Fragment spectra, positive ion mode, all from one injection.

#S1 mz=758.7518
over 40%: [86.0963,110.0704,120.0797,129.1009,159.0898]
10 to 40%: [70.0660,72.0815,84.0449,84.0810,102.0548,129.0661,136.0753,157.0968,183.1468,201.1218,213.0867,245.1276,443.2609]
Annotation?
Fragments with one fitting formula: 136.0753 C8H10NO+, 129.1009 C6H13N2O+, 120.0797 C8H10N+, 110.0704 C5H8N3+, 86.0963 C5H12N+. Possible markers: 136.0753 (tyrosine immonium), 120.0797 (phenylalanine immonium), 110.0704 (histidine immonium). No formula scored well. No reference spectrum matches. It comes off at 282 s.

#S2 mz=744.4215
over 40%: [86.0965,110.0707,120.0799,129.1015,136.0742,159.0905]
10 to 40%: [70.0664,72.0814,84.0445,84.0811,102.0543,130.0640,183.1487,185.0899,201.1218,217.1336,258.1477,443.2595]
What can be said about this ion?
Fragments with one fitting formula: 159.0905 C10H11N2+, 130.0640 C9H8N+, 129.1015 C6H13N2O+, 120.0799 C8H10N+, 110.0707 C5H8N3+, 102.0543 C4H8NO2+. Possible markers: 159.0905 (tryptophan immonium), 130.0640 (indole methylene), 120.0799 (phenylalanine immonium). No formula scored well. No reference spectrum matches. It comes off at 282 s.

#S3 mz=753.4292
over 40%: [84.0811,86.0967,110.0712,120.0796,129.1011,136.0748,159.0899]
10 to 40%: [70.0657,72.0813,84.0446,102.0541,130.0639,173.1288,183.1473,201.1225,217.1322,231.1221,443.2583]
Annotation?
Fragments with one fitting formula: 136.0748 C8H10NO+, 130.0639 C9H8N+, 129.1011 C6H13N2O+, 120.0796 C8H10N+, 102.0541 C4H8NO2+. Possible markers: 136.0748 (tyrosine immonium), 130.0639 (indole methylene), 120.0796 (phenylalanine immonium). No formula scored well. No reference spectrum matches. It comes off at 283 s.

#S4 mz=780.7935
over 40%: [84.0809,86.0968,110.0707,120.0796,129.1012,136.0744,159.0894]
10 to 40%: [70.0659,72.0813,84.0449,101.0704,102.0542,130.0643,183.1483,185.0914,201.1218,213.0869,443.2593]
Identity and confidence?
Fragments with one fitting formula: 136.0744 C8H10NO+, 130.0643 C9H8N+, 129.1012 C6H13N2O+, 120.0796 C8H10N+, 110.0707 C5H8N3+, 102.0542 C4H8NO2+, 101.0704 C4H9N2O+. Possible markers: 136.0744 (tyrosine immonium), 130.0643 (indole methylene), 120.0796 (phenylalanine immonium). No formula scored well. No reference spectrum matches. It comes off at 284 s.

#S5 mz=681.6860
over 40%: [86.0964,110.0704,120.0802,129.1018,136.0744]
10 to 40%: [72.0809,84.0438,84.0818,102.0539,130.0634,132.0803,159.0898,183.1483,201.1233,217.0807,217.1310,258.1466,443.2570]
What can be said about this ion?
Fragments with one fitting formula: 136.0744 C8H10NO+, 132.0803 C9H10N+, 129.1018 C6H13N2O+, 120.0802 C8H10N+, 110.0704 C5H8N3+, 102.0539 C4H8NO2+, 86.0964 C5H12N+, 84.0438 C4H6NO+. Possible markers: 136.0744 (tyrosine immonium), 120.0802 (phenylalanine immonium), 110.0704 (histidine immonium). No formula scored well. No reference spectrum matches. It comes off at 284 s.

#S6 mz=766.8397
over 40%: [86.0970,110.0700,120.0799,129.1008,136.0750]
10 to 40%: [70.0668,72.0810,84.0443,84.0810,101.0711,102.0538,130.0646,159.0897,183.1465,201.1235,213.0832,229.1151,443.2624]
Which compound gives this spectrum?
Fragments with one fitting formula: 136.0750 C8H10NO+, 130.0646 C9H8N+, 120.0799 C8H10N+, 84.0443 C4H6NO+. Possible markers: 136.0750 (tyrosine immonium), 120.0799 (phenylalanine immonium), 84.0443 (glutamate or glutamine fragment). No formula scored well. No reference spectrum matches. It comes off at 284 s.

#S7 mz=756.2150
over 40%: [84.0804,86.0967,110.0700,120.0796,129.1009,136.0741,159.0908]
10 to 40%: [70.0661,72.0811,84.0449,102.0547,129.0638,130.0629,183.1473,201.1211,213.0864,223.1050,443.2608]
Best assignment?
Fragments with one fitting formula: 159.0908 C10H11N2+, 129.1009 C6H13N2O+, 120.0796 C8H10N+, 102.0547 C4H8NO2+, 84.0804 C5H10N+. Possible markers: 159.0908 (tryptophan immonium), 120.0796 (phenylalanine immonium), 84.0804 (lysine or pipecolate immonium). No formula scored well. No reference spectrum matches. It comes off at 285 s.

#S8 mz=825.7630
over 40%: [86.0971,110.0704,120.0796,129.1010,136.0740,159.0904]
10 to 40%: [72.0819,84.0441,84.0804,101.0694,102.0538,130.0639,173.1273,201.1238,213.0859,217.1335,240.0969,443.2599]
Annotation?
Fragments with one fitting formula: 173.1273 C8H17N2O2+, 159.0904 C10H11N2+, 130.0639 C9H8N+, 129.1010 C6H13N2O+, 120.0796 C8H10N+, 110.0704 C5H8N3+, 102.0538 C4H8NO2+, 84.0804 C5H10N+, 84.0441 C4H6NO+. Possible markers: 159.0904 (tryptophan immonium), 130.0639 (indole methylene), 120.0796 (phenylalanine immonium). No formula scored well. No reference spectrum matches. It comes off at 285 s.

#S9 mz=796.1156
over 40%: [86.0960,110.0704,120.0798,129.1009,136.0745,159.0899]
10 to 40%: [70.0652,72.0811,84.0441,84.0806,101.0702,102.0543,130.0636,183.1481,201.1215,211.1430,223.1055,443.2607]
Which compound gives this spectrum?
Fragments with one fitting formula: 136.0745 C8H10NO+, 120.0798 C8H10N+, 110.0704 C5H8N3+, 102.0543 C4H8NO2+, 101.0702 C4H9N2O+, 86.0960 C5H12N+, 84.0806 C5H10N+, 84.0441 C4H6NO+. Possible markers: 136.0745 (tyrosine immonium), 120.0798 (phenylalanine immonium), 110.0704 (histidine immonium). No formula scored well. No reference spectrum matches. It comes off at 285 s.

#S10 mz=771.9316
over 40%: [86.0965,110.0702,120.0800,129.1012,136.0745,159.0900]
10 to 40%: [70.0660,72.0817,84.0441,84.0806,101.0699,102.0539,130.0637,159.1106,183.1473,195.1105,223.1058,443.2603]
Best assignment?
Fragments with one fitting formula: 136.0745 C8H10NO+, 129.1012 C6H13N2O+, 120.0800 C8H10N+, 110.0702 C5H8N3+, 102.0539 C4H8NO2+, 101.0699 C4H9N2O+, 84.0806 C5H10N+, 84.0441 C4H6NO+. Possible markers: 136.0745 (tyrosine immonium), 120.0800 (phenylalanine immonium), 110.0702 (histidine immonium). No formula scored well. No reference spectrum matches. It comes off at 285 s.

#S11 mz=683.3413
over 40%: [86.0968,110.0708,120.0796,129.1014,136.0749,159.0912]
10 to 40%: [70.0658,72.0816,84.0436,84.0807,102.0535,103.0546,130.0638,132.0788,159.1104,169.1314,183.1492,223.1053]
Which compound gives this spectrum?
Fragments with one fitting formula: 136.0749 C8H10NO+, 130.0638 C9H8N+, 129.1014 C6H13N2O+, 120.0796 C8H10N+, 110.0708 C5H8N3+, 84.0807 C5H10N+, 84.0436 C4H6NO+. Possible markers: 136.0749 (tyrosine immonium), 130.0638 (indole methylene), 120.0796 (phenylalanine immonium). No formula scored well. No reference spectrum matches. It comes off at 286 s.

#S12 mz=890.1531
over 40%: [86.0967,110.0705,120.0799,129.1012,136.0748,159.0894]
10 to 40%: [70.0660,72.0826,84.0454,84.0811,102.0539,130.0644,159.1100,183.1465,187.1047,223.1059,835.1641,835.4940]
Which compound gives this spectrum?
Fragments with one fitting formula: 136.0748 C8H10NO+, 130.0644 C9H8N+, 129.1012 C6H13N2O+, 120.0799 C8H10N+, 110.0705 C5H8N3+, 102.0539 C4H8NO2+. Possible markers: 136.0748 (tyrosine immonium), 130.0644 (indole methylene), 120.0799 (phenylalanine immonium). No formula scored well. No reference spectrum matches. It comes off at 286 s.

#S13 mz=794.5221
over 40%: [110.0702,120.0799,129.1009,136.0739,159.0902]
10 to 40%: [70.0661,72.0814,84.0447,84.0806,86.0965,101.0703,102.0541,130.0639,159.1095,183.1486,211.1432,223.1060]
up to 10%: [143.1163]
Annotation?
Fragments with one fitting formula: 159.0902 C10H11N2+, 130.0639 C9H8N+, 120.0799 C8H10N+, 110.0702 C5H8N3+, 102.0541 C4H8NO2+, 101.0703 C4H9N2O+, 84.0806 C5H10N+. Possible markers: 159.0902 (tryptophan immonium), 130.0639 (indole methylene), 120.0799 (phenylalanine immonium). No formula scored well. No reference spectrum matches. It comes off at 287 s.

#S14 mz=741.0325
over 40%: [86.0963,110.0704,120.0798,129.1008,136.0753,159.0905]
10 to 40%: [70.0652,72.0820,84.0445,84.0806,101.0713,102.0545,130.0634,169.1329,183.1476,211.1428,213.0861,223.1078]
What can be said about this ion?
Fragments with one fitting formula: 169.1329 C9H17N2O+, 159.0905 C10H11N2+, 136.0753 C8H10NO+, 120.0798 C8H10N+, 110.0704 C5H8N3+, 102.0545 C4H8NO2+, 86.0963 C5H12N+, 84.0806 C5H10N+. Possible markers: 159.0905 (tryptophan immonium), 136.0753 (tyrosine immonium), 120.0798 (phenylalanine immonium). No formula scored well. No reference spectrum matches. It comes off at 287 s.

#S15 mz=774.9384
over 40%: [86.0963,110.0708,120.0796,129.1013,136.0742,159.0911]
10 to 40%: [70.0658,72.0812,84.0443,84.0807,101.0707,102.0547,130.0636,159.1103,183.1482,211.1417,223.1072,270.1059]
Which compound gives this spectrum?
Fragments with one fitting formula: 159.0911 C10H11N2+, 129.1013 C6H13N2O+, 120.0796 C8H10N+, 110.0708 C5H8N3+, 102.0547 C4H8NO2+, 101.0707 C4H9N2O+, 86.0963 C5H12N+, 84.0807 C5H10N+, 84.0443 C4H6NO+. Possible markers: 159.0911 (tryptophan immonium), 120.0796 (phenylalanine immonium), 110.0708 (histidine immonium). No formula scored well. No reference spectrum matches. It comes off at 287 s.

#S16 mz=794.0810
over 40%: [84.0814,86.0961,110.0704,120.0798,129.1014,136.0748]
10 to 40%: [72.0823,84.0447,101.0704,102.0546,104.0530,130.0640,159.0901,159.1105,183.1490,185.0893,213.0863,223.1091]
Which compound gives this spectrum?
Fragments with one fitting formula: 136.0748 C8H10NO+, 130.0640 C9H8N+, 129.1014 C6H13N2O+, 120.0798 C8H10N+, 110.0704 C5H8N3+, 102.0546 C4H8NO2+, 101.0704 C4H9N2O+, 86.0961 C5H12N+. Possible markers: 136.0748 (tyrosine immonium), 130.0640 (indole methylene), 120.0798 (phenylalanine immonium). No formula scored well. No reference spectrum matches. It comes off at 290 s.

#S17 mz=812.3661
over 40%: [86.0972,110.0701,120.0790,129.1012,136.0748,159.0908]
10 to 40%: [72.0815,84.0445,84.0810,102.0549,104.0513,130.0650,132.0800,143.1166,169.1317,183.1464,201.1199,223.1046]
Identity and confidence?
Fragments with one fitting formula: 159.0908 C10H11N2+, 143.1166 C7H15N2O+, 136.0748 C8H10NO+, 132.0800 C9H10N+, 129.1012 C6H13N2O+, 110.0701 C5H8N3+. Possible markers: 159.0908 (tryptophan immonium), 136.0748 (tyrosine immonium), 110.0701 (histidine immonium). No formula scored well. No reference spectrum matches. It comes off at 292 s.

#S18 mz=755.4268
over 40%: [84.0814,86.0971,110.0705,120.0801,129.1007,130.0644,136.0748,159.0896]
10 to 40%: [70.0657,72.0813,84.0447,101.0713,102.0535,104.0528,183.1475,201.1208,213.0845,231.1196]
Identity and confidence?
Fragments with one fitting formula: 136.0748 C8H10NO+, 130.0644 C9H8N+, 120.0801 C8H10N+, 110.0705 C5H8N3+. Possible markers: 136.0748 (tyrosine immonium), 130.0644 (indole methylene), 120.0801 (phenylalanine immonium). No formula scored well. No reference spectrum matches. It comes off at 304 s.

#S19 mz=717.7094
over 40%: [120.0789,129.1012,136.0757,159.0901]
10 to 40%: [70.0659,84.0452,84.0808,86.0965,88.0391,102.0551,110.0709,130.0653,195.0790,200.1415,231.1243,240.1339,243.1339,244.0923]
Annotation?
Fragments with one fitting formula: 129.1012 C6H13N2O+, 110.0709 C5H8N3+, 88.0391 C3H6NO2+. Possible markers: 110.0709 (histidine immonium). No formula scored well. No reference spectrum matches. It comes off at 304 s.

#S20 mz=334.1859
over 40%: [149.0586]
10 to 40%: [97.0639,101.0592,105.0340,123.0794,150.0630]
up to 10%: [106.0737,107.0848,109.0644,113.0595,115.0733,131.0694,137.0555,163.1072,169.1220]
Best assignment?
Fragments with one fitting formula: 131.0694 C6H11O3+, 123.0794 C8H11O+, 109.0644 C7H9O+, 107.0848 C8H11+, 101.0592 C5H9O2+, 97.0639 C6H9O+. No formula scored well. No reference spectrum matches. It comes off at 458 s.

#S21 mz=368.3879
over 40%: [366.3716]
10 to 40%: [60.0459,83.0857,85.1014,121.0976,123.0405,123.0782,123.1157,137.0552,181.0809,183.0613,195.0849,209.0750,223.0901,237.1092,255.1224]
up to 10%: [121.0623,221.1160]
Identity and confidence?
Fragments with one fitting formula: 123.1157 C9H15+. No formula scored well. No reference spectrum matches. It comes off at 601 s.

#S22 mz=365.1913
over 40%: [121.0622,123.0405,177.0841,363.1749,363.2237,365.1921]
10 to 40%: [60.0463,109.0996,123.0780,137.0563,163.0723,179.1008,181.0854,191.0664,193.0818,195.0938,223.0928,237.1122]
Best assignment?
Best ion formula, uncertain: C18H30NaO6+. It comes off at 601 s.
Peak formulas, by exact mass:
  365.1921: C18H30NaO6+ (precursor)
  223.0928: C10H16NaO4+
  193.0818: C9H14NaO3+
  191.0664: C9H12NaO3+
  181.0854: C10H13O3+
  163.0723: C8H12NaO2+
  137.0563: C6H10NaO2+
  123.0780: C6H12NaO+
  121.0622: C6H10NaO+
  109.0996: C8H13+

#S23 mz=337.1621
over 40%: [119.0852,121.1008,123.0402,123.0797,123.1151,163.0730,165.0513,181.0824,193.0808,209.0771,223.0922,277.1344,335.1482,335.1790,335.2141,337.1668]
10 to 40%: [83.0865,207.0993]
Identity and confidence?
Fragments with one fitting formula: 123.0797 C8H11O+, 121.1008 C9H13+, 119.0852 C9H11+. No formula scored well. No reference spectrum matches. It comes off at 607 s.

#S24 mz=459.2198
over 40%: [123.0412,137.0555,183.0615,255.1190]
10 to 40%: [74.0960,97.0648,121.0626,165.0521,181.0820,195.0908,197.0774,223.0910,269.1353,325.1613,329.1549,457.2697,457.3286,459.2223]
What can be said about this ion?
Fragments with one fitting formula: 74.0960 C4H12N+. No formula scored well. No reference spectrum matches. It comes off at 647 s.

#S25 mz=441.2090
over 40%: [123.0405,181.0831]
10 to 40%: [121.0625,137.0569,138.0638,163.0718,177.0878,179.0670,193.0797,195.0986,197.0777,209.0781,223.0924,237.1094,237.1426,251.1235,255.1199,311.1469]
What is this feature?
No formula scored well. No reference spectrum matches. It comes off at 721 s.

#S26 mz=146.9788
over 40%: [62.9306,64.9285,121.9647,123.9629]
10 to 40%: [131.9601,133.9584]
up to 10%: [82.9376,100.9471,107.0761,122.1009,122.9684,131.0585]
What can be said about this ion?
Reads as inorganic or metal-containing ion. It comes off at 727 s.

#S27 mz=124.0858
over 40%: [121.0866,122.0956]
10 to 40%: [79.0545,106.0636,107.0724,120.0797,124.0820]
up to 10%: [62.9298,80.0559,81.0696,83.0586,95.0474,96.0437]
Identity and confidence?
Best ion formula, uncertain: C6H10N3+. This scan alone may not settle the call. Some main peaks are unassigned, so the spectrum may be mixed. It comes off at 728 s.

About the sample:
MS platform: maXis
Run type: blank
Title: Rat Pelvic Floor Muscles Test Dataset Upload 2
MassIVE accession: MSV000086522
